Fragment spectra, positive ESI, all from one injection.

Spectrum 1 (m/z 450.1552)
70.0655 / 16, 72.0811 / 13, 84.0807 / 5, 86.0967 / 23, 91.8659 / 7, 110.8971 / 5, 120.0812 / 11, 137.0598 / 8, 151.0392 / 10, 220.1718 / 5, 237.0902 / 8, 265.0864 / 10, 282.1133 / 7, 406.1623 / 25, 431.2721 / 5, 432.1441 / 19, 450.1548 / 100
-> Losses from the precursor: H2O to 432.1441. Low-mass fragments fit 120.0812 C8H10N+, 86.0967 C5H12N+, 84.0807 C5H10N+, 72.0811 C4H10N+, 70.0655 C4H8N+. Commonly read as 120.0812 (phenylalanine immonium), 86.0967 (leucine or isoleucine immonium), 84.0807 (lysine or pipecolate immonium), though other structures fit. No confident formula. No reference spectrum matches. Observed at 2.8 min.

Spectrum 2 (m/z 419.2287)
70.0655 / 11 = C4H8N+, 72.0811 / 6 = C4H10N+, 74.0603 / 6 = C3H8NO+, 86.0966 / 11 = C5H12N+, 130.0651 / 46 = C9H8N+, 132.0808 / 11 = C9H10N+, 132.1019 / 7 = C6H14NO2+, 144.0815 / 8 = C10H10N+, 159.0918 / 100 = C10H11N2+, 170.0603 / 20 = C11H8NO+, 170.0965 / 14 = C12H12N+, 187.0872 / 9 = C11H11N2O+, 197.1294 / 5 = C10H17N2O2+, 215.1184 / 15 = C13H15N2O+, 216.1131 / 10 = C12H14N3O+, 233.1501 / 11 = C10H21N2O4+ (C11H10N2O lost), 242.1290 / 12 = C14H16N3O+ (C7H15NO4 lost), 260.1394 / 12 = C14H18N3O2+ (C7H13NO3 lost), 271.1075 / 14 = C15H15N2O3+ (C6H16N2O2 lost), 288.1334 / 22 = C15H18N3O3+ (C6H13NO2 lost), 374.2103 / 7, 402.2029 / 7 = C21H28N3O5+ (NH3 lost)
-> Tentatively CC(C)CC(NC(=O)C(NC(=O)C(N)Cc1c[nH]c2ccccc12)C(C)O)C(=O)O or a related isomer (C21H30N4O5, [M+H]+). Observed at 2.9 min.
Chance of each structure for C21H30N4O5 [M+H]+: CC(C)CC(NC(=O)C(NC(=O)C(N)Cc1c[nH]c2ccccc12)C(C)O)C(=O)O, p=0.36; CCC(C)C(NC(=O)C(NC(=O)C(N)Cc1c[nH]c2ccccc12)C(C)O)C(=O)O, p=0.07; other, p=0.57

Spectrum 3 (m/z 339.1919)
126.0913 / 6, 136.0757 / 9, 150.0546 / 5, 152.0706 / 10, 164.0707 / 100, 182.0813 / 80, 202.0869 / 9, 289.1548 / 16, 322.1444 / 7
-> Low-mass fragments fit 152.0706 C8H10NO2+, 136.0757 C8H10NO+, 126.0913 C7H12NO+. Ranked ion formulas (unconfirmed): C17H27N2O5+ 0.36. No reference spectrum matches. Observed at 3.0 min.

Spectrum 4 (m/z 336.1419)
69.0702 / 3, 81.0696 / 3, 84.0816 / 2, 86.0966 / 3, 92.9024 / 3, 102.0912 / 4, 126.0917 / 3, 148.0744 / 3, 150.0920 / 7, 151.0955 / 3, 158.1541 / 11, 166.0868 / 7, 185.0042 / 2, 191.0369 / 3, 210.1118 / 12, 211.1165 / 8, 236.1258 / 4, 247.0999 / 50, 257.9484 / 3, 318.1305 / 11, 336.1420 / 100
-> Composition C15H23NNaO6+; not identified further. Another ion of the same compound would help confirm this. Observed at 3.0 min.

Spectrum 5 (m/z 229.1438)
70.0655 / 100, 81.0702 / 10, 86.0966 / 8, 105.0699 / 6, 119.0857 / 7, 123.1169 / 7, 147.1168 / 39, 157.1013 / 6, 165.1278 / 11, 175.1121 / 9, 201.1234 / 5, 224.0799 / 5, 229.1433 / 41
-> Losses from the precursor: CH2O2 + H2O to 165.1278. Low-mass fragments fit 165.1278 C11H17O+, 123.1169 C9H15+, 86.0966 C5H12N+, 81.0702 C6H9+, 70.0655 C4H8N+. Commonly read as 70.0655 (proline immonium), though other structures fit. No confident formula. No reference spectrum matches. Observed at 3.0 min.

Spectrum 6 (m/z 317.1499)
91.8669 / 4, 94.0879 / 2, 95.8579 / 2, 98.1299 / 2, 126.0915 / 4 = C7H12NO+ (C10H9NO3 lost), 126.8614 / 3, 225.1035 / 4, 229.0966 / 5 = C13H13N2O2+ (C4H8O2 lost), 239.1178 / 6 = C15H15N2O+ (C2H6O3 lost), 241.0969 / 4 = C14H13N2O2+ (C3H8O2 lost), 243.1140 / 5 = C14H15N2O2+ (C3H6O2 lost), 257.1285 / 10 = C15H17N2O2+ (C2H4O2 lost), 285.1224 / 5 = C16H17N2O3+ (CH4O lost), 286.1291 / 4, 287.1023 / 14 = C15H15N2O4+ (C2H6 lost), 317.1490 / 100 = precursor
-> Ion formula probably C17H21N2O4+. Observed at 3.1 min.

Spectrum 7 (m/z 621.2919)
91.8681 / 5, 124.0759 / 5 = C7H10NO+, 142.0863 / 46 = C7H12NO2+, 148.0758 / 100 = C9H10NO+, 174.0556 / 7 = C10H8NO2+, 229.1346 / 5 = C14H17N2O+, 263.1397 / 4 = C14H19N2O3+, 271.1443 / 7 = C16H19N2O2+, 289.1548 / 94 = C16H21N2O3+, 299.1410 / 7, 323.2528 / 5, 343.1636 / 4, 394.2123 / 11 = C23H28N3O3+, 420.1878 / 5, 577.3054 / 8
-> C33H41N4O8+; most likely C33H40N4O8 as [M+H]+. No structure assigned. This scan alone may not settle the call. Observed at 3.1 min.

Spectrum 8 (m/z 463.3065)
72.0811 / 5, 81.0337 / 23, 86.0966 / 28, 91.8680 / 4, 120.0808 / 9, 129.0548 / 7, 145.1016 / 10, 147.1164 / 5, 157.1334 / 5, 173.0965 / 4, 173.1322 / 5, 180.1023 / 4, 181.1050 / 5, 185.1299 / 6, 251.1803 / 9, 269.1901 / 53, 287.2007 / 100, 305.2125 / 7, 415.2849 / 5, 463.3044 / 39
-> Low-mass fragments fit 157.1334 C8H17N2O+, 147.1164 C11H15+, 145.1016 C11H13+, 129.0548 C6H9O3+, 120.0808 C8H10N+, 86.0966 C5H12N+, 81.0337 C5H5O+, 72.0811 C4H10N+. Commonly read as 86.0966 (leucine or isoleucine immonium), though other structures fit. Ranked ion formulas (unconfirmed): C28H39N4O2+ 0.27. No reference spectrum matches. Observed at 3.1 min.

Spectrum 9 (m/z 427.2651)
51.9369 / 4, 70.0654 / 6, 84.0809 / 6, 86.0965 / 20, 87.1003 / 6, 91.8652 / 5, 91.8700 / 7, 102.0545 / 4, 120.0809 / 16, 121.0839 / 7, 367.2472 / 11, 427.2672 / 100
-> Low-mass fragments fit 120.0809 C8H10N+, 102.0545 C4H8NO2+, 86.0965 C5H12N+, 84.0809 C5H10N+, 70.0654 C4H8N+. Commonly read as 120.0809 (phenylalanine immonium), 86.0965 (leucine or isoleucine immonium), 84.0809 (lysine or pipecolate immonium), though other structures fit. No confident formula. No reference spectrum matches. Observed at 3.1 min.

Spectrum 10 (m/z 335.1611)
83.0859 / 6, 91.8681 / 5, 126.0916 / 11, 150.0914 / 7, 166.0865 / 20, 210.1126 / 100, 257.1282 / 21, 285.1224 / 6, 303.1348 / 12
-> Losses from the precursor: CH4O to 303.1348. Low-mass fragments fit 150.0914 C9H12NO+, 126.0916 C7H12NO+, 83.0859 C6H11+. Ranked ion formulas (unconfirmed): C17H23N2O5+ 0.15. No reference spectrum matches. Observed at 3.2 min.

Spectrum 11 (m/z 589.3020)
180.1023 / 4 = C10H14NO2+, 271.1443 / 37 = C16H19N2O2+, 281.1286 / 10 = C17H17N2O2+, 282.1369 / 8, 297.1600 / 66 = C18H21N2O2+, 298.1672 / 7, 406.2130 / 43 = C24H28N3O3+ (C9H13NO3 lost), 420.2286 / 21 = C25H30N3O3+ (C8H11NO3 lost), 421.2362 / 100, 589.3024 / 30 = precursor
-> C33H41N4O6+; most likely C33H40N4O6 as [M+H]+. No structure assigned. Observed at 3.3 min.
Chance of each structure for C33H40N4O6 [M+H]+: C=CC1=C(C)C(CC2=NC(=Cc3[nH]c(CC4NC(=O)C(C)=C4CC)c(C)c3CCC(=O)O)C(CCC(=O)O)=C2C)NC1=O, p=0.15; other, p=0.85

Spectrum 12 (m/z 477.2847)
145.1015 / 8 = C11H13+, 147.1168 / 15 = C11H15+, 211.1483 / 4 = C16H19+, 251.1799 / 12 = C19H23+, 269.1902 / 71 = C19H25O+, 287.2007 / 100 = C19H27O2+ (C8H14O5 lost), 305.2109 / 9 = C19H29O3+ (C8H12O4 lost), 415.2837 / 5 = C26H39O4+ (CH2O3 lost), 477.2825 / 19 = precursor
-> C27H41O7+; most likely C27H40O7 as [M+H]+. No structure assigned. Observed at 3.3 min.

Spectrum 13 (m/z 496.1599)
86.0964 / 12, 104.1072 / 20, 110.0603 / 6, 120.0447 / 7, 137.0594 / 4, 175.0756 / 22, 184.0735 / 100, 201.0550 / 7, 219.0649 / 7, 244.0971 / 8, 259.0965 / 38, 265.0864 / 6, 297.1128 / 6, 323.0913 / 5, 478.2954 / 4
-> Ranked ion formulas (unconfirmed): C26H26NO9+ 0.84. Assuming C26H26NO9+: assigned ions: 323.0913 C19H15O5+, 297.1128 C18H17O4+, 265.0864 C17H13O3+, 259.0965 C15H15O4+, 244.0971 C14H14NO3+, 219.0649 C12H11O4+, 201.0550 C12H9O3+, 175.0756 C11H11O2+, 137.0594 C8H9O2+, 120.0447 C7H6NO+, 110.0603 C6H8NO+, 104.1072 C5H14NO+, 86.0964 C5H12N+. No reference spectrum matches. Observed at 3.3 min.

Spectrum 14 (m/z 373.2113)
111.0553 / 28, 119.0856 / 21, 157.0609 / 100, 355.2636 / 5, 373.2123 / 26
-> Low-mass fragments fit 157.0609 C6H9N2O3+, 119.0856 C9H11+, 111.0553 C5H7N2O+. Ranked ion formulas (unconfirmed): C21H29N2O4+ 0.26. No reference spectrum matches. Observed at 3.4 min.

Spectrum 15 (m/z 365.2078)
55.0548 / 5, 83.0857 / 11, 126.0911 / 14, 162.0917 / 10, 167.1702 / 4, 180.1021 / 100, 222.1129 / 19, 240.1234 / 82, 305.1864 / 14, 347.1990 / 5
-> Losses from the precursor: C2H4O2 to 305.1864. Ranked ion formulas (unconfirmed): C19H29N2O5+ 0.86. Top candidate: [M+H]+ of C19H28N2O5. Assuming C19H29N2O5+: assigned ions: 305.1864 C17H25N2O3+, 240.1234 C12H18NO4+, 222.1129 C12H16NO3+, 180.1021 C10H14NO2+, 162.0917 C10H12NO+, 126.0911 C7H12NO+, 83.0857 C6H11+, 55.0548 C4H7+. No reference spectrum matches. Observed at 3.4 min.

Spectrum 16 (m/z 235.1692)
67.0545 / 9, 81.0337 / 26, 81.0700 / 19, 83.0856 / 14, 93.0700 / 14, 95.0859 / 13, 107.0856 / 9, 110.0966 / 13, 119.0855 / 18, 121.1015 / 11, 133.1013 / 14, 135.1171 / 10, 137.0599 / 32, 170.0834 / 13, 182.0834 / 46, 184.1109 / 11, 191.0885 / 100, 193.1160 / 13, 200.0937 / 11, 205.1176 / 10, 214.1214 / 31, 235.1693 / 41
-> Composition C15H23O2+; not identified further. Much of the strong signal is not assigned to this ion. Observed at 3.6 min.

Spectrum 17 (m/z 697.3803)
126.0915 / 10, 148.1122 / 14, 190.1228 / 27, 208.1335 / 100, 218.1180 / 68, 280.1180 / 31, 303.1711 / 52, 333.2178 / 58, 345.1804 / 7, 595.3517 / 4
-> Low-mass fragments fit 148.1122 C10H14N+, 126.0915 C7H12NO+. Ranked ion formulas (unconfirmed): C37H53N4O9+ 0.11. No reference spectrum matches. Observed at 3.8 min.

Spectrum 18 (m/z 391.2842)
81.0701 / 39 = C6H9+, 83.0858 / 25 = C6H11+, 95.0857 / 13 = C7H11+, 109.1015 / 14 = C8H13+, 126.0914 / 37, 135.1168 / 60 = C10H15+, 147.1165 / 26 = C11H15+, 149.0233 / 57 = C8H5O3+, 161.1331 / 25 = C12H17+, 178.0862 / 27, 193.1223 / 20 = C12H17O2+ (C12H22O2 lost), 194.1171 / 30, 220.0970 / 60, 227.1808 / 16, 245.1544 / 15 = C16H21O2+ (C8H18O2 lost), 266.1021 / 64, 273.1849 / 23 = C18H25O2+ (C6H14O2 lost), 309.2570 / 38 = C23H33+ (CH6O4 lost), 319.2423 / 21 = C24H31+ (H8O4 lost), 327.2689 / 20 = C23H35O+ (CH2O2 + H2O lost), 337.2530 / 77 = C24H33O+ (3 H2O lost), 355.2634 / 100 = C24H35O2+ (2 H2O lost)
-> C24H39O4+; most likely C24H38O4 as [M+H]+. No structure assigned. Class: Steroids and steroid derivatives. Observed at 3.8 min.
Chance of each structure for C24H38O4 [M+H]+: 12-Ketolithocholic acid, CC(CCC(=O)O)C1CCC2C3CCC4CC(O)CCC4(C)C3CC(=O)C12C, p=0.34; 3beta-Hydroxy-11-oxo-5beta-cholan-24-oic Acid, CC(CCC(=O)O)C1CCC2C3CCC4CC(O)CCC4(C)C3C(=O)CC12C, p=0.15; 3a,7k-chenodeoxy-cholic-acid, CC(CCC(=O)O)C1CCC2C3C(=O)CC4CC(O)CCC4(C)C3CCC12C, p=0.13; 7beta-Hydroxy-12-oxo-5beta-cholan-24-oic Acid, CC(CCC(=O)O)C1CCC2C3C(O)CC4CCCCC4(C)C3CC(=O)C12C, p=0.09; CC(CCC(=O)O)C1CCC2C3CCC4CCCCC4(C)C3C(=O)C(O)C12C, p=0.08; other, p=0.21

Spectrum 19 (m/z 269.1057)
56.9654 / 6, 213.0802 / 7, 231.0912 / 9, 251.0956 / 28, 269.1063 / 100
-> Likely metal adduct ion. This scan alone may not settle the call. Observed at 3.9 min.

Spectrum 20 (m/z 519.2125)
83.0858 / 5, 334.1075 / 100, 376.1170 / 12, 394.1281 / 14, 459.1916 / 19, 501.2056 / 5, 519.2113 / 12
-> Losses from the precursor: C2H4O2 to 459.1916. Ranked ion formulas (unconfirmed): C29H31N2O7+ 0.68. Top candidate: [M+H]+ of C29H30N2O7. Assuming C29H31N2O7+: main product ions: 459.1916 C27H27N2O5+, 394.1281 C22H20NO6+, 376.1170 C22H18NO5+, 334.1075 C20H16NO4+, 83.0858 C6H11+. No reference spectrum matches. Observed at 3.9 min.

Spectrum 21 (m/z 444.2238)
76.8962 / 4, 95.0494 / 9 = C6H7O+, 130.0653 / 14 = C9H8N+, 148.0732 / 23 = C7H11NNaO+, 202.0836 / 85 = C10H13NNaO2+, 202.9441 / 5, 215.0154 / 6, 315.1662 / 33, 327.1673 / 21 = C17H24N2NaO3+ (C8H7N lost), 372.8055 / 5, 408.2239 / 7, 444.2263 / 100 = precursor
-> Ion formula probably C25H31N3NaO3+. Observed at 4.2 min.

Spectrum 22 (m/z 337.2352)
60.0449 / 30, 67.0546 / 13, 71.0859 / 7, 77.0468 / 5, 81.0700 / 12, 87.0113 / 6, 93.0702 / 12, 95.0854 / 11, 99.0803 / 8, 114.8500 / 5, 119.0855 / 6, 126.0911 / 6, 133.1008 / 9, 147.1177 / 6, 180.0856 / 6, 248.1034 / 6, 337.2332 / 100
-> Low-mass fragments fit 133.1008 C10H13+, 126.0911 C7H12NO+, 119.0855 C9H11+, 99.0803 C6H11O+, 95.0854 C7H11+, 93.0702 C7H9+, 81.0700 C6H9+, 71.0859 C5H11+, 67.0546 C5H7+, 60.0449 C2H6NO+. No confident formula. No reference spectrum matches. Observed at 4.3 min.

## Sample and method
Source: Homo sapiens
Instrument: Q Exactive
This injection: time: 14 days after diet start; treatment: Rox diet; clinical group: rheumatoid arthritis; material: feces
Study: Pilot Data - Human Rheumatoid arthritis
Keywords: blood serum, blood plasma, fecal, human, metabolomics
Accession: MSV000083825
